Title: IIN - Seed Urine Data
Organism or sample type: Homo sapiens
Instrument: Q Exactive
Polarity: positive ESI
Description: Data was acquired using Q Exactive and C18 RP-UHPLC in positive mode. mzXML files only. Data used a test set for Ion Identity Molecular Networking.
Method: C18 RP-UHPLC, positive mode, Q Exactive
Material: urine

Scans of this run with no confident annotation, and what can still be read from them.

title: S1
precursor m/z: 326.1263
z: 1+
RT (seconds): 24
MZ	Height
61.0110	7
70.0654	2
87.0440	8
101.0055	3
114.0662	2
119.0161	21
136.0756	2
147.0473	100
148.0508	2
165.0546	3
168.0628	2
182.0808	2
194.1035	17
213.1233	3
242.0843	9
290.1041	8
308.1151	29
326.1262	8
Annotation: Likely formula C12H23NO7S ([M+H]+, ion C12H24NO7S+). Estimated probability 0.86.
Peak formulas, by exact mass: m/z 326.1262 precursor; m/z 308.1151 C12H22NO6S+ (H2O lost); m/z 290.1041 C12H20NO5S+ (2 H2O lost); m/z 242.0843 C11H16NO3S+ (CH8O4 lost); m/z 147.0473 C6H11O2S+ (C6H13NO5 lost); m/z 119.0161 C4H7O2S+; m/z 87.0440 C4H7O2+; m/z 61.0110 C2H5S+

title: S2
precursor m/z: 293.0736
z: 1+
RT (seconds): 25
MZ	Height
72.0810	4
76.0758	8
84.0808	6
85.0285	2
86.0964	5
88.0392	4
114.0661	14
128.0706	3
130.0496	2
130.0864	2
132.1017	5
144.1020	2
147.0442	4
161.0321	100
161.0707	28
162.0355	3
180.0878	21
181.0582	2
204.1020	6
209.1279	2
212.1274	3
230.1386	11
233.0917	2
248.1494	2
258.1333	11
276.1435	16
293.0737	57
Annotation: Ion formula probably C11H14N2NaO6+. Estimated probability 0.51.
Peak formulas, by exact mass: m/z 293.0737 precursor; m/z 161.0707 C9H9N2O+ (C2H5NaO5 lost); m/z 161.0321 C6H6N2NaO2+ (C5H8O4 lost); m/z 147.0442 C9H7O2+ (C2H7N2NaO4 lost); m/z 86.0964 C5H12N+; m/z 84.0808 C5H10N+; m/z 76.0758 C3H10NO+; m/z 72.0810 C4H10N+

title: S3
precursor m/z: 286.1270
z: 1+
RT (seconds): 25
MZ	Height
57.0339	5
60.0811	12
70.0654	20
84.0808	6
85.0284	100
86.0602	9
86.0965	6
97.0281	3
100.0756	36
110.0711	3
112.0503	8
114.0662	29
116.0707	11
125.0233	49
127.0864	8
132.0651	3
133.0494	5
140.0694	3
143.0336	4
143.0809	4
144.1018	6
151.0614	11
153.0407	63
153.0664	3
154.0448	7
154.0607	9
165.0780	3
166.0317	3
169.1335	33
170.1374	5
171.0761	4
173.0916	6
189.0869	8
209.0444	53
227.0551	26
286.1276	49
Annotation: Likely formula C13H19NO6 ([M+H]+, ion C13H20NO6+). A better scan would help confirm this. Estimated probability 0.80.
Chance of each structure for C13H19NO6 [M+H]+: 5-hydroxymethyl-2-furoylcarnitine, C[N+](C)(C)CC(CC(=O)[O-])OC(=O)c1ccc(CO)o1 (0.41); C=C(C(=C)C(=O)OC(CC(=O)[O-])C[N+](C)(C)C)C(=O)O (0.05); none of these (0.54)
Peak formulas, by exact mass: m/z 286.1276 precursor; m/z 227.0551 C10H11O6+ (C3H9N lost); m/z 209.0444 C10H9O5+ (C3H11NO lost); m/z 144.1018 C7H14NO2+ (C6H6O4 lost); m/z 133.0494 C5H9O4+ (C8H11NO2 lost); m/z 125.0233 C6H5O3+ (C7H15NO3 lost); m/z 116.0707 C5H10NO2+ (C8H10O4 lost); m/z 100.0756 C5H10NO+ (C8H10O5 lost); m/z 86.0965 C5H12N+; m/z 86.0602 C4H8NO+; m/z 85.0284 C4H5O2+; m/z 84.0808 C5H10N+; m/z 70.0654 C4H8N+; m/z 60.0811 C3H10N+; m/z 57.0339 C3H5O+

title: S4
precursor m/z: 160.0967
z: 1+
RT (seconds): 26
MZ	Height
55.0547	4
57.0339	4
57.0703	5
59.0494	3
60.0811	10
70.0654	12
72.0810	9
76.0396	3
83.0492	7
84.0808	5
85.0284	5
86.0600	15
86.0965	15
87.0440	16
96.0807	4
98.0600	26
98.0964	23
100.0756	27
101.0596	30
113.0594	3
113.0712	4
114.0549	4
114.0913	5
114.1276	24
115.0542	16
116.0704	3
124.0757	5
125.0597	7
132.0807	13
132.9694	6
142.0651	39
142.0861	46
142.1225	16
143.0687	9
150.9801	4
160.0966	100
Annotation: Likely formula C7H13NO3 ([M+H]+, ion C7H14NO3+). Estimated probability 0.79.
Peak formulas, by exact mass: m/z 160.0966 precursor; m/z 142.0861 C7H12NO2+ (H2O lost); m/z 125.0597 C7H9O2+ (H2O + NH3 lost); m/z 124.0757 C7H10NO+ (2 H2O lost); m/z 116.0704 C5H10NO2+ (C2H4O lost); m/z 114.0913 C6H12NO+ (CH2O2 lost); m/z 114.0549 C5H8NO2+ (C2H6O lost); m/z 113.0594 C6H9O2+ (CH5NO lost); m/z 101.0596 C5H9O2+ (C2H5NO lost); m/z 100.0756 C5H10NO+ (C2H4O2 lost); m/z 98.0964 C6H12N+ (CH2O3 lost); m/z 98.0600 C5H8NO+ (C2H6O2 lost); m/z 96.0807 C6H10N+ (CH2O2 + H2O lost); m/z 87.0440 C4H7O2+ (C3H7NO lost); m/z 86.0965 C5H12N+ (C2H2O3 lost); m/z 86.0600 C4H8NO+ (C3H6O2 lost); m/z 85.0284 C4H5O2+ (C3H9NO lost); m/z 84.0808 C5H10N+ (C2H4O3 lost); m/z 83.0492 C5H7O+ (C2H7NO2 lost); m/z 76.0396 C2H6NO2+ (C5H8O lost); m/z 72.0810 C4H10N+ (C3H4O3 lost); m/z 70.0654 C4H8N+ (C3H6O3 lost); m/z 60.0811 C3H10N+ (C4H4O3 lost); m/z 59.0494 C3H7O+ (C4H7NO2 lost); m/z 57.0703 C4H9+ (C3H5NO3 lost); m/z 57.0339 C3H5O+ (C4H9NO2 lost); m/z 55.0547 C4H7+ (C3H7NO3 lost)

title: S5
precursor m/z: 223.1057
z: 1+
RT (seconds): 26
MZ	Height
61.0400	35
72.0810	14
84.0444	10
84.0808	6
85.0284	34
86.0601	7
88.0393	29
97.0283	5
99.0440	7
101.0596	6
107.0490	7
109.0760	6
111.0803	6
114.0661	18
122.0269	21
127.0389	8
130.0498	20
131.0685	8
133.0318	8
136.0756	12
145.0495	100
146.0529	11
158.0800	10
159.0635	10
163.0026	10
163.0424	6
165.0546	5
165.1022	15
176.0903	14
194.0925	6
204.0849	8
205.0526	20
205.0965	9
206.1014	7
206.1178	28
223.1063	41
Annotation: Fragments with one fitting formula: 130.0498 C5H8NO3+, 114.0661 C4H8N3O+, 109.0760 C6H9N2+, 88.0393 C3H6NO2+, 86.0601 C4H8NO+, 85.0284 C4H5O2+, 84.0808 C5H10N+, 84.0444 C4H6NO+, 72.0810 C4H10N+.

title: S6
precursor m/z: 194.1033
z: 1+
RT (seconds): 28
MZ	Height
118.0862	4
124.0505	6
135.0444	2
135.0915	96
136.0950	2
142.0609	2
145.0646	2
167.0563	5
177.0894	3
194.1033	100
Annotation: Likely formula C8H11N5O ([M+H]+, ion C8H12N5O+).

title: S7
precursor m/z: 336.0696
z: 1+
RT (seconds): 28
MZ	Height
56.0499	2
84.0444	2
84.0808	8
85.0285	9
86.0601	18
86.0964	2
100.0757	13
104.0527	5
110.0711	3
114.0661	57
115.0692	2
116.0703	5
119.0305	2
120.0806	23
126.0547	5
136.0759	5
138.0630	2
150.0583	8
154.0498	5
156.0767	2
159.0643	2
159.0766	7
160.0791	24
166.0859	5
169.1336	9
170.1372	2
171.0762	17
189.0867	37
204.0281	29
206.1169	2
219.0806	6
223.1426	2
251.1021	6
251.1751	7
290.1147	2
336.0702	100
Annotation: Precursor loses C5H8O4 to 204.0281. Fragments with one fitting formula: 171.0762 C7H11N2O3+, 159.0766 C6H11N2O3+, 136.0759 C8H10NO+, 120.0806 C8H10N+, 116.0703 C5H10NO2+, 114.0661 C4H8N3O+, 110.0711 C5H8N3+, 100.0757 C5H10NO+, 86.0601 C4H8NO+, 85.0285 C4H5O2+, 84.0808 C5H10N+. Commonly read as 120.0806 (phenylalanine immonium), though other structures fit.

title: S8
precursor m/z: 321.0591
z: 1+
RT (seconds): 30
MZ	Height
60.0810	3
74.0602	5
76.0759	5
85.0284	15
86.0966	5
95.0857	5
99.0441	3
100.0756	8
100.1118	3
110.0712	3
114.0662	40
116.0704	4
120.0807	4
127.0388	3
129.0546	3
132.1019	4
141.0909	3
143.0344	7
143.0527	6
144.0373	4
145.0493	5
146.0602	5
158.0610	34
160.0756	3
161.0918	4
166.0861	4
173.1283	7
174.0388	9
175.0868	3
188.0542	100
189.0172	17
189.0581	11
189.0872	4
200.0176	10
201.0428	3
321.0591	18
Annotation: Precursor loses C5H8O4 to 189.0172. Fragments with one fitting formula: 114.0662 C4H8N3O+, 95.0857 C7H11+, 85.0284 C4H5O2+. Commonly read as 85.0284 (the acylcarnitine marker), though other structures fit. Formula candidates: C9H14N4O7P+ (score 0.26, explains 88%).

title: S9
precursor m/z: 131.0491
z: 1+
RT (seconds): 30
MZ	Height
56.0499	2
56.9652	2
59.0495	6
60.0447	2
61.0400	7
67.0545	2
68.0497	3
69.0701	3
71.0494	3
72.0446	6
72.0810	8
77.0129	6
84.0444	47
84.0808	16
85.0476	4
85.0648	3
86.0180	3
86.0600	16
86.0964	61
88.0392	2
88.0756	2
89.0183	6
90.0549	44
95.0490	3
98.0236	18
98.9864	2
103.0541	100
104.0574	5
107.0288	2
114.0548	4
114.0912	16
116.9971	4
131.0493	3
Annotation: Precursor loses CO to 103.0541. Fragments with one fitting formula: 103.0541 C8H7+, 84.0808 C5H10N+. Commonly read as 84.0808 (lysine or pipecolate immonium), though other structures fit.

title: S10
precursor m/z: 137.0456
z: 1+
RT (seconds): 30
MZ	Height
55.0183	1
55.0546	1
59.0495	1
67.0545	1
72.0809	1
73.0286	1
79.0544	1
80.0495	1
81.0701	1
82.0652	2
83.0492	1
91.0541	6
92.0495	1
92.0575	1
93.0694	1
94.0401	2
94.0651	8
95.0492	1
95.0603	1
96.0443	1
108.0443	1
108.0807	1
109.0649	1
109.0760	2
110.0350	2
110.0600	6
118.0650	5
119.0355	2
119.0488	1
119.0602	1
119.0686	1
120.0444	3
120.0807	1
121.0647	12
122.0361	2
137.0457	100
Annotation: Likely formula C5H4N4O ([M+H]+, ion C5H5N4O+).

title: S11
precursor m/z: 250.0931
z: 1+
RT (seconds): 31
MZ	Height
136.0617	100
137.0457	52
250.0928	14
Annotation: Likely formula C10H11N5O3 ([M+H]+, ion C10H12N5O3+). Estimated probability 0.87.
Chance of each structure for C10H11N5O3 [M+H]+: Nc1ncnc2c1ncn2C1OC(CO)C2OC21 (0.11); Nc1ncnc2c1ncn2C1C=C(O)C(CO)O1 (in silico) (0.07); Nc1ncnc2c1ncn2C1OC(CO)=CC1O (0.06); 2-(6-aminopurin-9-yl)-5-methylideneoxolane-3,4-diol, C=C1OC(n2cnc3c(N)ncnc32)C(O)C1O (0.03); none of these (0.73)
Peak formulas, by exact mass: m/z 250.0928 precursor; m/z 137.0457 C5H5N4O+ (C5H7NO2 lost); m/z 136.0617 C5H6N5+ (C5H6O3 lost)

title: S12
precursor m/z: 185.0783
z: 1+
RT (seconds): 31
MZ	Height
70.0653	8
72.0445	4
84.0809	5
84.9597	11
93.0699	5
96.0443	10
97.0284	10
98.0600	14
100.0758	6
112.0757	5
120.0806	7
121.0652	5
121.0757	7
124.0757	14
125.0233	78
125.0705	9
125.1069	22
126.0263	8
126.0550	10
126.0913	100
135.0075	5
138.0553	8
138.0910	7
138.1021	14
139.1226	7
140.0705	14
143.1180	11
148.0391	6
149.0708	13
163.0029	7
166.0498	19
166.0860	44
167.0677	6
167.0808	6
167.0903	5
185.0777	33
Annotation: Ion formula probably C7H14NaO4+. This ion alone may not settle the call. Much of the strong signal is not assigned to this ion.

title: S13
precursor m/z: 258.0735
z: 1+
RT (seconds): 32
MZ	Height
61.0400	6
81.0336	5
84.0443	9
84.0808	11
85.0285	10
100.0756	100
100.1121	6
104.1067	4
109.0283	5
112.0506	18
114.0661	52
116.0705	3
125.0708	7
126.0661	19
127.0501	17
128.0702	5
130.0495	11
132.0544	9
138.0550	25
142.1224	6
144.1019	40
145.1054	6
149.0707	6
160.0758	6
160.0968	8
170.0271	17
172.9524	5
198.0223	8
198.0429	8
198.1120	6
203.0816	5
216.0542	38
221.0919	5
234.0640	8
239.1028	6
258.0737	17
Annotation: Ion formula probably C12H13NNaO4+. This ion alone may not settle the call.

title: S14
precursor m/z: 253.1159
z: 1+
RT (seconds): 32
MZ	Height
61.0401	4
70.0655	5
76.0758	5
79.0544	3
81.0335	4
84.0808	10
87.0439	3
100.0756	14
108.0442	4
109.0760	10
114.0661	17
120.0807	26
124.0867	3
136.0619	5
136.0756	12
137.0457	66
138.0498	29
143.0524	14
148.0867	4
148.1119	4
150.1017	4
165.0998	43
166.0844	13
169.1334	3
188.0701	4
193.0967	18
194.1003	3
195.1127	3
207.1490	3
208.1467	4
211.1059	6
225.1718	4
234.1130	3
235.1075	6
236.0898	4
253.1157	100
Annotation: Likely formula C10H18N2O4 ([M+Na]+, ion C10H18N2NaO4+). Estimated probability 0.79.
Chance of each structure for C10H18N2O4 [M+Na]+: N,N'-Diacetyl-lysine, CC(=O)NCCCCC(NC(C)=O)C(=O)O (0.49); none of these (0.51)
Peak formulas, by exact mass: m/z 253.1157 precursor; m/z 236.0898 C10H15NNaO4+ (NH3 lost); m/z 211.1059 C8H16N2NaO3+ (C2H2O lost); m/z 195.1127 C10H15N2O2+ (H3NaO2 lost); m/z 193.0967 C10H13N2O2+ (H5NaO2 lost); m/z 169.1334 C9H17N2O+ (CHNaO3 lost); m/z 166.0844 C7H13NNaO2+ (C3H5NO2 lost); m/z 165.0998 C7H14N2NaO+ (C3H4O3 lost); m/z 136.0756 C8H10NO+ (C2H8NNaO3 lost); m/z 120.0807 C8H10N+ (C2H8NNaO4 lost); m/z 109.0760 C6H9N2+ (C4H9NaO4 lost); m/z 108.0442 C6H6NO+ (C4H12NNaO3 lost); m/z 100.0756 C5H10NO+ (C5H8NNaO3 lost); m/z 87.0439 C4H7O2+ (C6H11N2NaO2 lost); m/z 84.0808 C5H10N+ (C5H8NNaO4 lost); m/z 81.0335 C5H5O+ (C5H13N2NaO3 lost); m/z 79.0544 C6H7+ (C4H11N2NaO4 lost); m/z 76.0758 C3H10NO+ (C7H8NNaO3 lost); m/z 70.0655 C4H8N+ (C6H10NNaO4 lost)

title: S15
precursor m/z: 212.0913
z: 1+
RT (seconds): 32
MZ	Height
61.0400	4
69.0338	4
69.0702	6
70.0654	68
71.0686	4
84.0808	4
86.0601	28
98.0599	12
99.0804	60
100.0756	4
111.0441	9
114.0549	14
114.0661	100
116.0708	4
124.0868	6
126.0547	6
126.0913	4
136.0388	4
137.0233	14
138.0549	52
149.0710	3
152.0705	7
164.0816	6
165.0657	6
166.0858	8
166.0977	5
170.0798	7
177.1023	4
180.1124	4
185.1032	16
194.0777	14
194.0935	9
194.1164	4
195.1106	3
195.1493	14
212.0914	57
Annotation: Likely formula C10H13NO4 ([M+H]+, ion C10H14NO4+). Estimated probability 0.84.
Peak formulas, by exact mass: m/z 212.0914 precursor; m/z 166.0858 C9H12NO2+ (CH2O2 lost); m/z 152.0705 C8H10NO2+ (C2H4O2 lost); m/z 138.0549 C7H8NO2+ (C3H6O2 lost); m/z 137.0233 C7H5O3+ (C3H9NO lost); m/z 126.0913 C7H12NO+ (C3H2O3 lost); m/z 126.0547 C6H8NO2+ (C4H6O2 lost); m/z 114.0549 C5H8NO2+ (C5H6O2 lost); m/z 111.0441 C6H7O2+ (C4H7NO2 lost); m/z 99.0804 C6H11O+ (C4H3NO3 lost); m/z 98.0599 C5H8NO+ (C5H6O3 lost); m/z 86.0601 C4H8NO+ (C6H6O3 lost); m/z 70.0654 C4H8N+ (C6H6O4 lost); m/z 69.0702 C5H9+ (C5H5NO4 lost)

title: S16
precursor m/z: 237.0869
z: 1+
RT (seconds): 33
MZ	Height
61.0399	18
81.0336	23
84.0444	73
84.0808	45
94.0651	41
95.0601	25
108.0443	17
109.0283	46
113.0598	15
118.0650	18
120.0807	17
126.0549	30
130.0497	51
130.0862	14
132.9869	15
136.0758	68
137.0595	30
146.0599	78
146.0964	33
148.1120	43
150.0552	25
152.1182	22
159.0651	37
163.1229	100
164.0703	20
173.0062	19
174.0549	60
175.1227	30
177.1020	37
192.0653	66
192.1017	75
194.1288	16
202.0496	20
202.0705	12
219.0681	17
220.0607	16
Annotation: Ion formula probably C11H13N2O4+. Estimated probability 0.89.
Peak formulas, by exact mass: m/z 220.0607 C11H10NO4+ (NH3 lost); m/z 202.0496 C11H8NO3+ (H2O + NH3 lost); m/z 192.0653 C10H10NO3+ (CH3NO lost); m/z 174.0549 C10H8NO2+ (CH5NO2 lost); m/z 164.0703 C9H10NO2+ (C2H3NO2 lost); m/z 159.0651 C7H11O4+ (C4H2N2 lost); m/z 150.0552 C8H8NO2+ (C3H5NO2 lost); m/z 146.0964 C10H12N+ (CHNO4 lost); m/z 146.0599 C9H8NO+ (C2H5NO3 lost); m/z 137.0595 C8H9O2+ (C3H4N2O2 lost); m/z 136.0758 C8H10NO+ (C3H3NO3 lost); m/z 130.0497 C5H8NO3+ (C6H5NO lost); m/z 126.0549 C6H8NO2+ (C5H5NO2 lost); m/z 120.0807 C8H10N+ (C3H3NO4 lost); m/z 118.0650 C8H8N+ (C3H5NO4 lost); m/z 113.0598 C6H9O2+ (C5H4N2O2 lost); m/z 109.0283 C6H5O2+ (C5H8N2O2 lost); m/z 108.0443 C6H6NO+ (C5H7NO3 lost); m/z 95.0601 C5H7N2+ (C6H6O4 lost); m/z 94.0651 C6H8N+ (C5H5NO4 lost); m/z 84.0808 C5H10N+ (C6H3NO4 lost); m/z 84.0444 C4H6NO+ (C7H7NO3 lost); m/z 81.0336 C5H5O+ (C6H8N2O3 lost)
